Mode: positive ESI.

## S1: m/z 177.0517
+++, above 30% of base peak: 103.0541 [C8H7+]	121.0646
++, 10-30%: 77.0385 [C6H5+]	91.0537 [C7H7+]	93.0700 [C7H9+]	105.0446
+, below 10%: 53.9561	80.0492	95.0495 [C6H7O+]	102.0465	106.0669	117.0558	132.0490	133.0493	134.0626	136.0509
Assignment: C8H10NaO3+; most likely C8H10O3 as [M+Na]+. No structure assigned. Another ion of the same compound would help confirm this. Confidence 0.88. Elutes at 2.6 min.

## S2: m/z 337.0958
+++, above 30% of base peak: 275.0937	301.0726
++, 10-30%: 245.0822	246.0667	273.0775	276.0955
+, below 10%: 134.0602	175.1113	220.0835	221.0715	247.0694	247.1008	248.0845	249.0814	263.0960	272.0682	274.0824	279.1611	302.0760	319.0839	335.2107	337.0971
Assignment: Unknown. Elutes at 2.6 min.

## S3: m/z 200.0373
+++, above 30% of base peak: 100.0220 [C4H6NS+]	126.0006 [C5H4NOS+]	154.0320 [C7H8NOS+]	182.0273 [C8H8NO2S+]
++, 10-30%: 83.0494 [C5H7O+]	91.0522	97.0096 [C5H5S+]	98.0050 [C4H4NS+]	123.0794	125.0048 [C6H5OS+]	126.0352	155.0682	172.0421 [C7H10NO2S+]	181.0874	200.0388 [C8H10NO3S+ precursor]
+, below 10%: 109.1006	115.0534	127.0409	128.9545	131.0653	132.0816	139.0790
Assignment: C8H10NO3S+; most likely C8H9NO3S as [M+H]+. No structure assigned. Confidence 0.83. Elutes at 2.7 min.

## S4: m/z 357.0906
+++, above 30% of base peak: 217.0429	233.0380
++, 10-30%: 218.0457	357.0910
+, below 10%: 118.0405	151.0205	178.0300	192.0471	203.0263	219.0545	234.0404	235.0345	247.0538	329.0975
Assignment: Candidate ion formulas, none certain: C13H22N2NaO4S2+, score 0.10. Elutes at 2.7 min.

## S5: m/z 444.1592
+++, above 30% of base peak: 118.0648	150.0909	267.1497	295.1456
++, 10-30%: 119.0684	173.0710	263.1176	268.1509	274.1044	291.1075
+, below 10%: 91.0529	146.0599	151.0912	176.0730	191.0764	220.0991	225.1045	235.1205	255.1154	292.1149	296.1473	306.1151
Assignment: Small ions: 150.0909 C9H12NO+, 118.0648 C8H8N+. Elutes at 2.8 min.

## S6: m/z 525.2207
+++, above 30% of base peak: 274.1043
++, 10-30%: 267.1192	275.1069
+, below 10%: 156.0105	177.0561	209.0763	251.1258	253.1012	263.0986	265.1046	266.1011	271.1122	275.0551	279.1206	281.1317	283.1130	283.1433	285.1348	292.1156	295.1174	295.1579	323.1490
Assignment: Candidate ion formulas, none certain: C26H34N2NaO8+, score 0.10. Elutes at 2.8 min.

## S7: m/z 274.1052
+++, above 30% of base peak: 147.0445 [C9H7O2+]	175.0376 [C10H7O3+]
++, 10-30%: 123.0793	137.0955 [C9H13O+]	152.0647	153.0690 [C12H9+]	181.0634 [C13H9O+]	227.0796	229.0930	241.0823	242.0866	259.0606	274.1041 [C13H17NNaO4+ precursor]
+, below 10%: 95.0488 [C6H7O+]	139.0755 [C8H11O2+]	144.0465	193.1232	199.0849	209.0613	220.0950	228.0992 [C12H15NNaO2+]	229.0635
Assignment: C13H17NNaO4+; most likely C13H17NO4 as [M+Na]+. No structure assigned. Another ion of the same compound would help confirm this. Confidence 0.84. Elutes at 2.8 min.

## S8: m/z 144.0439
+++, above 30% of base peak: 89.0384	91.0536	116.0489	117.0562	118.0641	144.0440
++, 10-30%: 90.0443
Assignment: Ion formula C9H6NO+; adduct and structure open. Another ion of the same compound would help confirm this. Much of the strong signal is not assigned to this ion. Elutes at 2.9 min.

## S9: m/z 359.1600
+++, above 30% of base peak: 134.0590 [C8H8NO+]	152.0699 [C8H10NO2+]	208.0960 [C11H14NO3+]
++, 10-30%: 209.0992	216.1235	220.0973	359.1585 [C19H23N2O5+ precursor]
+, below 10%: 123.0779	123.1170	124.0747 [C7H10NO+]	135.0638	136.0766	143.0942	145.0497	153.0724	159.0656 [C7H11O4+]	178.0481	190.0856 [C11H12NO2+]	191.0714	193.0714	202.1080	206.0804 [C11H12NO3+]
Assignment: C19H23N2O5+; most likely C19H22N2O5 as [M+H]+. No structure assigned. Confidence 0.84. Elutes at 3.0 min.

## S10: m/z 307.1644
+++, above 30% of base peak: 220.0962 [C12H14NO3+]	248.1274 [C14H18NO3+]
++, 10-30%: 208.0960 [C11H14NO3+]	249.1321
+, below 10%: 100.0767	118.0646	163.0750	165.0911 [C10H13O2+]	177.0777	178.0535	191.0706	192.0764	192.1015 [C11H14NO2+]	193.0784	207.0697	209.1023	221.1004	246.1114 [C14H16NO3+]	247.1429	265.1553	290.1395	307.1659 [C16H23N2O4+ precursor]
Assignment: C16H23N2O4+; most likely C16H22N2O4 as [M+H]+. No structure assigned. Confidence 0.72. Elutes at 3.0 min.

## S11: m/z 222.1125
+++, above 30% of base peak: 192.0650 [C10H10NO3+]
++, 10-30%: 207.0878 [C11H13NO3+•]	222.1113 [C12H16NO3+ precursor]
+, below 10%: 105.0688	149.0466	162.0916	163.0754	164.0684	177.0526	178.0859	190.0860 [C11H12NO2+]	191.0727	191.0918	193.0685	206.0823	208.0923
Assignment: C12H16NO3+; most likely C12H15NO3 as [M+H]+. No structure assigned. Confidence 0.88. Elutes at 3.0 min.
Candidates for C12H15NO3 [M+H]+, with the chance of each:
  0.17 hydrocotarnine, COc1c2c(cc3c1OCO3)CCN(C)C2
  0.07 5,6,7-trimethoxy-3,4-dihydroisoquinoline, COc1cc2c(c(OC)c1OC)CCN=C2
  0.06 6,7,8-trimethoxy-3,4-dihydroisoquinoline, COc1cc2c(c(OC)c1OC)C=NCC2
  0.03 COc1c(O)cc2c(c1OC)C(C)NC=C2 (in silico)
  0.67 something else

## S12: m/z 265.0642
+++, above 30% of base peak: 106.0644 [C7H8N+]	134.0594 [C8H8NO+]	162.0546 [C9H8NO2+]	172.0393 [C10H6NO2+]
++, 10-30%: 144.0431 [C9H6NO+]	163.0583
+, below 10%: 79.0549	102.0022	107.0485 [C7H7O+]	116.0479	128.0495 [C9H6N+]	132.0431 [C8H6NO+]	135.0627	145.0278 [C9H5O2+]	146.0594 [C9H8NO+]	160.0385 [C9H6NO2+]	161.0705 [C9H9N2O+]	171.0537 [C10H7N2O+]	173.0424	189.0645 [C10H9N2O2+]	191.0681	217.0608 [C11H9N2O3+]
Assignment: Tentative composition C12H13N2O3S+. Confidence 0.61. Elutes at 3.0 min.
Candidates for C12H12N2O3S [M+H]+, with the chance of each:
  0.11 O=C1C(=CNc2ccccc2)OC(=S)N1CCO (in silico)
  0.89 something else

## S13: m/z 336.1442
+++, above 30% of base peak: 169.0854 [C9H13O3+]
++, 10-30%: 170.0905	208.0980	292.1532 [C16H22NO4+]
+, below 10%: 95.0837	123.0794	165.0921	178.0499	191.0682	193.0779	206.0820	207.0843	220.0969	234.1145	246.1154	277.1426	290.1370	293.1598
Assignment: Tentative composition C17H22NO6+. Confidence 0.79. Elutes at 3.0 min.

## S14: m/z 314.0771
+++, above 30% of base peak: 207.0547 [C13H7N2O+]	235.0498	279.0398
++, 10-30%: 130.0647 [C9H8N+]	205.0395	236.0531	261.0295	297.0512
+, below 10%: 105.0337	149.0591	177.0477	179.0613	180.0467	191.0595	206.0434	208.0569	209.0696	222.0421	233.0337	253.0605	262.0333	280.0427
Assignment: C15H12N3O5+; most likely C15H11N3O5 as [M+H]+. No structure assigned. Confidence 0.83. Elutes at 3.1 min.

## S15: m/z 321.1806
+++, above 30% of base peak: 220.0971	262.1439 [C15H20NO3+]
++, 10-30%: 165.0923	191.0704 [C11H11O3+]	208.0956 [C11H14NO3+]	263.1483	279.1703 [C15H23N2O3+]
+, below 10%: 72.0799 [C4H10N+]	114.0921	115.0748 [C6H11O2+]	123.0783	144.0441 [C9H6NO+]	145.0473	165.0704	206.0916	221.1001	231.0745	235.1261	261.0191	264.1469	277.0930	321.1814 [C17H25N2O4+ precursor]
Assignment: Tentative composition C17H25N2O4+. Confidence 0.59. Elutes at 3.1 min.

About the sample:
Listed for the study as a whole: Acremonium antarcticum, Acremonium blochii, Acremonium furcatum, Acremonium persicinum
MS platform: impact HD
Preparation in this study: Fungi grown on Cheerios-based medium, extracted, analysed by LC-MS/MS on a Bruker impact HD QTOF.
Medium: Cheerios-based medium
Method: LC-MS/MS, Bruker impact HD
Project: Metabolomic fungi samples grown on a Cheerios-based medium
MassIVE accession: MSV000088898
